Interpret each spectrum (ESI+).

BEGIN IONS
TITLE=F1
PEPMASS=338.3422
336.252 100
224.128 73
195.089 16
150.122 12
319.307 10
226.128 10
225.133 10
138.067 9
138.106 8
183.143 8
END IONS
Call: Composition C22H44NO+; not identified further. A better scan would help confirm this. Some main peaks are unassigned, so the spectrum may be mixed. RT = 538 s

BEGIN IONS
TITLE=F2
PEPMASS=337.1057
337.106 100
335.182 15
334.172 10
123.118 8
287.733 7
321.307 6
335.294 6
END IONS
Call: Ion formula probably C20H17O5+. Possibly formed in the source. RT = 617 s

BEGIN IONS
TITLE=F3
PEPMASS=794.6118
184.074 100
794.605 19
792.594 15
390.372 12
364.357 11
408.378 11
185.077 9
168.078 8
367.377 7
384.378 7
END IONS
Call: Ion C46H85NO7P+, likely [M+H]+ of C46H84NO7P; structure open. A better scan would help confirm this. (p = 0.92). RT = 547 s.
Fragment ions: m/z 168.078 C5H15NO3P+ | m/z 184.074 C5H15NO4P+ | m/z 364.357 C24H46NO+ | m/z 390.372 C26H48NO+ | m/z 794.605 C46H85NO7P+ (precursor)

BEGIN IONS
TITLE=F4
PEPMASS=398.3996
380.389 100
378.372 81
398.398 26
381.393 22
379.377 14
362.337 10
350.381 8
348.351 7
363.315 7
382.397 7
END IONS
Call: Ion C25H52NO2+, likely [M+H]+ of C25H51NO2; structure open. RT = 578 s

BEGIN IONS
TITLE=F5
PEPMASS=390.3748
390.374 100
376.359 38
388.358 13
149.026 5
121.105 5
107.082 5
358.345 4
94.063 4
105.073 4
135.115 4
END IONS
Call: Ion formula probably C26H48NO+. RT = 535 s

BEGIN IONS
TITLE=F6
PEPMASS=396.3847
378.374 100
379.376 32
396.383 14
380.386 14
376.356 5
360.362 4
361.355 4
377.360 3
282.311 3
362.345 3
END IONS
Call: Tentatively the lipid SPB 25:2;O2 (C25H49NO2, [M+H]+). (p = 0.57). RT = 556 s.
Fragment ions: m/z 360.362 C25H46N+ loss of 2 H2O | m/z 378.374 C25H48NO+ loss of H2O | m/z 396.383 C25H50NO2+ (precursor)

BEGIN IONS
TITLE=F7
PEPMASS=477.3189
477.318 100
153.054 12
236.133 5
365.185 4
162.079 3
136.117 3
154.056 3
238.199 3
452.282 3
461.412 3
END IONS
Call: Ion formula probably C26H46NaO6+. A better scan would help confirm this. RT = 616 s

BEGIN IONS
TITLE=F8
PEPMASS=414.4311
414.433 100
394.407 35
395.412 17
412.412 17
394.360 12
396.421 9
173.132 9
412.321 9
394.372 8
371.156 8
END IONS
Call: Ion formula probably C26H56NO2+. RT = 605 s

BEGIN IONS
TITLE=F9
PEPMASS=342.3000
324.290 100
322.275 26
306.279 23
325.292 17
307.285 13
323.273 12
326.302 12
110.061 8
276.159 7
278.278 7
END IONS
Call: Ion C20H40NO3+, likely [M+H]+ of C20H39NO3; structure open. (p = 0.81). RT = 560 s.
Fragment ions: m/z 110.061 C6H8NO+ | m/z 306.279 C20H36NO+ loss of 2 H2O | m/z 324.290 C20H38NO2+ loss of H2O

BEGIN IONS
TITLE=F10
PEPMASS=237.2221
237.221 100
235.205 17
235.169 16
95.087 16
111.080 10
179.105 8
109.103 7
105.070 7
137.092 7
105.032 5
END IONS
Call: Ion C16H29O+, likely [M+H]+ of C16H28O; structure open. RT = 570 s

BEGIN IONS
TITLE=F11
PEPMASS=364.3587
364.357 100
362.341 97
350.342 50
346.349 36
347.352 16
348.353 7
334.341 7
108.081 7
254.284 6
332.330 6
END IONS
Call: Ion formula probably C24H46NO+. RT = 531 s

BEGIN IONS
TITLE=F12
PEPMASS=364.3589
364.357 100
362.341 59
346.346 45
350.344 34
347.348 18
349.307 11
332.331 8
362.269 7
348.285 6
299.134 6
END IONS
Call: Ion formula probably C24H46NO+. RT = 532 s

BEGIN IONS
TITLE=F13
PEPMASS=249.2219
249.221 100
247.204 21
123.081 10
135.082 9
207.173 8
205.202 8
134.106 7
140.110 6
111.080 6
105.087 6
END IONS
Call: Ion formula probably C17H29O+. RT = 541 s

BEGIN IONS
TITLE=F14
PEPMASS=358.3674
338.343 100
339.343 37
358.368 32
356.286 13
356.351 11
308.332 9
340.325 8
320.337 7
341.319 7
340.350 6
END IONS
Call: Ion formula probably C22H48NO2+. RT = 532 s

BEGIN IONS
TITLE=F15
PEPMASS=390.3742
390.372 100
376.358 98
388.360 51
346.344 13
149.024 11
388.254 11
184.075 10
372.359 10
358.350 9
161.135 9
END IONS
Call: Ion formula probably C26H48NO+. (p = 0.58). RT = 531 s.
Ranked candidates for C26H47NO [M+H]+: 0.10 CC(CCCN(C)C)C1CCC2C3CCC4CC(O)CCC4(C)C3CCC12C | 0.05 CC(C)CCNC(C)C1CCC2C3CCC4CC(O)CCC4(C)C3CCC12C | 0.04 CC(CCCCCN)C1CCC2C3CCC4CC(O)CCC4(C)C3CCC12C | 0.81 something else
Fragment ions: m/z 358.350 C25H44N+ loss of CH4O | m/z 376.358 C25H46NO+ loss of CH2 | m/z 390.372 C26H48NO+ (precursor)

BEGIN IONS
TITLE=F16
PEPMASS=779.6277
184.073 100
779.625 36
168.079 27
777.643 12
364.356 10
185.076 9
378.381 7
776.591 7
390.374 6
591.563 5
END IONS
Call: Ion formula probably C42H88N2O8P+. (p = 0.67). RT = 565 s.
Fragment ions: m/z 168.079 C5H15NO3P+ | m/z 184.073 C5H15NO4P+ | m/z 364.356 C24H46NO+ | m/z 390.374 C26H48NO+ | m/z 779.625 C42H88N2O8P+ (precursor)

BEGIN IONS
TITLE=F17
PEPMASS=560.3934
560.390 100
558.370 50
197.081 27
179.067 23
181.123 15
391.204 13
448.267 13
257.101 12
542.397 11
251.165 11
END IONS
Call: Ion formula probably C31H55NNaO6+. (p = 0.59). RT = 614 s.
Fragment ions: m/z 179.067 C8H12NaO3+ | m/z 181.123 C11H17O2+ | m/z 197.081 C10H13O4+ | m/z 251.165 C15H23O3+ | m/z 448.267 C23H39NNaO6+ | m/z 560.390 C31H55NNaO6+ (precursor)

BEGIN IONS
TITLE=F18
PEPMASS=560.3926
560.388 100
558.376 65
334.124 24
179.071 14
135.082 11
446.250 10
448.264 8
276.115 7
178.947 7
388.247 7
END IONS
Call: Ion formula probably C31H55NNaO6+. A better scan would help confirm this. RT = 617 s

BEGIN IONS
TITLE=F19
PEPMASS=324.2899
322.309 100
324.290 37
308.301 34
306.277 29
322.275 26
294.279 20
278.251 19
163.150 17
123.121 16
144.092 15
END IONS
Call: Ion C20H38NO2+, likely [M+H]+ of C20H37NO2; structure open. Some main peaks are unassigned, so the spectrum may be mixed. RT = 559 s

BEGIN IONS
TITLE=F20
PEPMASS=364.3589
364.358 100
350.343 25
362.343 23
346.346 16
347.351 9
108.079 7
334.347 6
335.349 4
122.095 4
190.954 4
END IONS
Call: Ion formula probably C24H46NO+. RT = 535 s

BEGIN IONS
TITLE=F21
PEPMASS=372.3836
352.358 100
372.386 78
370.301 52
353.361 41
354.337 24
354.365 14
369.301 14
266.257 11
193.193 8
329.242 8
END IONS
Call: Ion formula probably C23H50NO2+. RT = 558 s

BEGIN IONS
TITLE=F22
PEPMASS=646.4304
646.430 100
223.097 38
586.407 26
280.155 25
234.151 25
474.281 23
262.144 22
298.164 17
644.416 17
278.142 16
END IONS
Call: Ion formula probably C35H61NNaO8+. A better scan would help confirm this. (p = 0.75). RT = 619 s.
Fragment ions: m/z 223.097 C12H15O4+ | m/z 234.151 C14H20NO2+ | m/z 262.144 C15H20NO3+ | m/z 280.155 C15H22NO4+ | m/z 474.281 C25H41NNaO6+ | m/z 586.407 C33H57NNaO6+ loss of C2H4O2 | m/z 646.430 C35H61NNaO8+ (precursor)

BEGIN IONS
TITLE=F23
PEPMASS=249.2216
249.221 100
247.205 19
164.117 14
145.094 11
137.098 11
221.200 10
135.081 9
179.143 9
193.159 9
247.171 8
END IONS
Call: Ion formula probably C17H29O+. RT = 527 s

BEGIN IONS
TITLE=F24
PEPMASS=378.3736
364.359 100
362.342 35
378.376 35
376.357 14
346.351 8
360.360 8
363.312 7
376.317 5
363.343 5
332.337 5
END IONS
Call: Ion formula probably C25H48NO+. Another ion of the same compound would help confirm this. (p = 0.90). RT = 552 s.
Fragment ions: m/z 362.342 C24H44NO+ loss of CH4 | m/z 364.359 C24H46NO+ loss of CH2 | m/z 378.376 C25H48NO+ (precursor)

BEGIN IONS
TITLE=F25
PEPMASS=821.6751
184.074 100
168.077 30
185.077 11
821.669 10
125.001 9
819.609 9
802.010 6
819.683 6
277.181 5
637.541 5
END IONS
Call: Ion formula probably C45H94N2O8P+. (p = 0.62). RT = 597 s.
Fragment ions: m/z 125.001 C2H6O4P+ | m/z 168.077 C5H15NO3P+ | m/z 184.074 C5H15NO4P+ | m/z 821.669 C45H94N2O8P+ (precursor)

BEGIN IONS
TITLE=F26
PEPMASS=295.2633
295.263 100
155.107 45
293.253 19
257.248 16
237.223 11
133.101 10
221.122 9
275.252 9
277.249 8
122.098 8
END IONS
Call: Ion formula probably C19H35O2+. A better scan would help confirm this. RT = 578 s

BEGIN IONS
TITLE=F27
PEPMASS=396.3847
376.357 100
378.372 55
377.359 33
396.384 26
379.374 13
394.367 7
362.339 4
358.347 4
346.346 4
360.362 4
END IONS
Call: Ion C25H50NO2+, likely [M+H]+ of C25H49NO2; structure open. RT = 532 s

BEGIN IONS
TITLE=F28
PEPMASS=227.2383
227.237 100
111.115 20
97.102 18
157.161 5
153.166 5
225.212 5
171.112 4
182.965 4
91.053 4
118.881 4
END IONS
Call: Composition C15H31O+; not identified further. A better scan would help confirm this. RT = 585 s

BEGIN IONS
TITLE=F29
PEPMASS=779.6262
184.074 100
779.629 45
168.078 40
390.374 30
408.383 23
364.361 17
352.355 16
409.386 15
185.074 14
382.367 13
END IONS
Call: Ion formula probably C42H88N2O8P+. (p = 0.68). RT = 536 s.
Fragment ions: m/z 168.078 C5H15NO3P+ | m/z 184.074 C5H15NO4P+ | m/z 364.361 C24H46NO+ | m/z 382.367 C24H48NO2+ | m/z 390.374 C26H48NO+ | m/z 408.383 C26H50NO2+ | m/z 409.386 C30H49+ | m/z 779.629 C42H88N2O8P+ (precursor)

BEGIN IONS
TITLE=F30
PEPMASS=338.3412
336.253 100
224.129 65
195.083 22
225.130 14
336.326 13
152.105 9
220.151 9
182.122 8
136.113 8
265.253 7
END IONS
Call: Composition C22H44NO+; not identified further. A better scan would help confirm this. RT = 540 s

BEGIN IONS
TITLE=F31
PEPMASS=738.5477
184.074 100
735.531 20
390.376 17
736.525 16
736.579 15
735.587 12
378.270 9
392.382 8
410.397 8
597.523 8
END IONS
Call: Ion formula probably C42H77NO7P+. A better scan would help confirm this. (p = 0.72). RT = 569 s.
Fragment ions: m/z 184.074 C5H15NO4P+ | m/z 390.376 C26H48NO+ | m/z 410.397 C26H52NO2+ | m/z 597.523 C40H69O3+

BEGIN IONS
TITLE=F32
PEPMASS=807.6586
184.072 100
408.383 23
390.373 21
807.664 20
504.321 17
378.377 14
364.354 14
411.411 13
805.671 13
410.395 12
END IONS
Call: Ion formula probably C44H92N2O8P+. (p = 0.90). RT = 560 s.
Fragment ions: m/z 184.072 C5H15NO4P+ | m/z 378.377 C25H48NO+ | m/z 390.373 C26H48NO+ | m/z 408.383 C26H50NO2+ | m/z 807.664 C44H92N2O8P+ (precursor)

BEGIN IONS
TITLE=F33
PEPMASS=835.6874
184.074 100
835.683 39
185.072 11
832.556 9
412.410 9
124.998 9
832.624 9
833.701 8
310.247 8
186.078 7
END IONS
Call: Ion formula probably C46H96N2O8P+. (p = 0.79). RT = 590 s.
Fragment ions: m/z 124.998 C4HN2O3+ | m/z 184.074 C5H15NO4P+ | m/z 835.683 C46H96N2O8P+ (precursor)

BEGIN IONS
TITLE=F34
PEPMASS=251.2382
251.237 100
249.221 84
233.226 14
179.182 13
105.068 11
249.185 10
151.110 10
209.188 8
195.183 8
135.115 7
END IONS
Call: Ion formula probably C17H31O+. RT = 544 s

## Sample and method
Organism: Tunicata
Mass spectrometer: Bruker Maxis qTOF
Preparation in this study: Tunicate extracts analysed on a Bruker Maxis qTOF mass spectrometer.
Setting: South Africa marine collection
Material: tunicate extract
Method: Bruker Maxis qTOF
Dataset: South African Tunicate Collection
Tags: Tunicates
Accession: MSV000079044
